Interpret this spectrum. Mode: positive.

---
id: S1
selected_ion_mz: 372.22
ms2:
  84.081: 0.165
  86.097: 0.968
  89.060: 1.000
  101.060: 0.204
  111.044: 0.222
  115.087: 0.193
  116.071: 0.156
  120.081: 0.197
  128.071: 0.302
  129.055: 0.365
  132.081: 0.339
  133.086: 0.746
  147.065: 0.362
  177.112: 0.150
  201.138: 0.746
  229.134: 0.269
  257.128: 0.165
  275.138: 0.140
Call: Fragments with one fitting formula: 132.081 C9H10N+, 120.081 C8H10N+, 116.071 C5H10NO2+, 115.087 C5H11N2O+, 111.044 C6H7O2+, 101.060 C5H9O2+, 89.060 C4H9O2+, 86.097 C5H12N+, 84.081 C5H10N+. Possible markers: 120.081 (phenylalanine immonium), 89.060 (polyethylene glycol unit), 86.097 (leucine or isoleucine immonium). Retention 9.7 min.

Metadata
Species: Nostoc punctiforme
Mass spectrometer: Q Exactive
Preparation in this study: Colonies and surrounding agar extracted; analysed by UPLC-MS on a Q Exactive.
Extract: colony and surrounding agar
Medium: BG110 agar (no nitrogen)
Genotype: wild type
Strain: ATCC 29133 (PCC 73102)
Study: Nostoc punctiforme ATCC 29133
